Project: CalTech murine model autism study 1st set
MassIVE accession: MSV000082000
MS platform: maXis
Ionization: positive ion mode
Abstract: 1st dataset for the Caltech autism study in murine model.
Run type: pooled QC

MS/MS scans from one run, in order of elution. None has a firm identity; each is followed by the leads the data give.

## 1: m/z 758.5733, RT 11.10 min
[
(124.9996; 47) <C2H6O4P+>
(184.0737; 999)
(185.0737; 47)
(756.5551; 177)
(758.5701; 272) <precursor>
]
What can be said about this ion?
A weak lead: PC 34:2, C42H80NO8P, [M+H]+. (p = 0.53)

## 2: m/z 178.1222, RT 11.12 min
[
(91.0536; 53) <C7H7+ (loss of C4H9NO)>
(94.8967; 33)
(97.9869; 53)
(119.0479; 402) <C8H7O+ (loss of C3H9N)>
(135.9243; 51)
(153.9321; 106)
(178.1228; 999) <precursor>
]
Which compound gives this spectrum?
The ion is C11H16NO+. A better scan would help confirm this. (p = 0.94)

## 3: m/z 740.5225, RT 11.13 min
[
(81.0709; 100)
(184.0712; 197) <C9H12O4+•>
(239.2355; 56) <C16H31O+>
(313.2717; 100) <C19H37O3+>
(599.5013; 561) <C39H67O4+ (loss of C2H8NO4P)>
(600.5029; 232)
(603.5338; 999) <C39H71O4+ (loss of C2H4NO4P)>
(604.5427; 232)
(738.5021; 85)
(740.5195; 378) <precursor>
]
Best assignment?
Best ion formula, uncertain: C41H75NO8P+. Likely class: Glycerophospholipids. (p = 0.84)

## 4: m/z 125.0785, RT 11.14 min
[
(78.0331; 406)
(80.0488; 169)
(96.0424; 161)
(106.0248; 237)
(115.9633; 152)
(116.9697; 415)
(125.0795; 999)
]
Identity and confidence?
Likely inorganic or metal-containing ion. A better scan would help confirm this. (p = 0.69)

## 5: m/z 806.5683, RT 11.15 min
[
(86.0981; 56)
(91.0538; 49) <C7H7+>
(146.9821; 112)
(184.0728; 999) <C5H15NO4P+>
(185.0820; 55)
(623.4946; 139)
(624.4937; 84)
(747.5106; 49)
(804.5756; 60)
(806.5638; 380) <precursor>
]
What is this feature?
Probably PC 38:6, C46H80NO8P, as [M+H]+. (p = 0.82)

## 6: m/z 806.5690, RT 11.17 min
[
(125.0000; 46) <C2H6O4P+>
(146.9823; 113)
(184.0733; 999) <C5H15NO4P+>
(185.0773; 46)
(601.5159; 50) <C39H69O4+>
(623.5034; 181)
(626.5330; 38)
(747.4889; 51) <C43H72O8P+ (loss of C3H9N)>
(748.5091; 39)
(806.5711; 366) <precursor>
]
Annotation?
Ion C46H81NO8P+, likely [M+H]+ of C46H80NO8P; structure open. Likely class: Glycerophospholipids. (p = 0.89)

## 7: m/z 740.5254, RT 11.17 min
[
(123.1175; 71) <C9H15+>
(135.1189; 72)
(184.0711; 220) <C9H12O4+•>
(313.2746; 101)
(341.3129; 83)
(599.4556; 77) <C38H64O3P+ (loss of C3H11NO5)>
(599.5059; 416)
(600.5128; 146) <C35H71NO4P+ (loss of C6H4O4)>
(603.5348; 999) <C39H71O4+ (loss of C2H4NO4P)>
(604.5403; 202)
]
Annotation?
Best ion formula, uncertain: C41H75NO8P+. Likely class: Glycerophospholipids. (p = 0.84)

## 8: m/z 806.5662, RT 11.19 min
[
(125.0004; 53) <C2H6O4P+>
(143.0849; 33)
(184.0722; 999) <C5H15NO4P+>
(185.0752; 61)
(621.4963; 54)
(623.5020; 134)
(624.4978; 79)
(625.5163; 39)
(804.5349; 78)
(806.5637; 315) <precursor>
]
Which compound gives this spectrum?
Ion C46H81NO8P+, likely [M+H]+ of C46H80NO8P; structure open. Likely class: Glycerophospholipids. (p = 0.82)
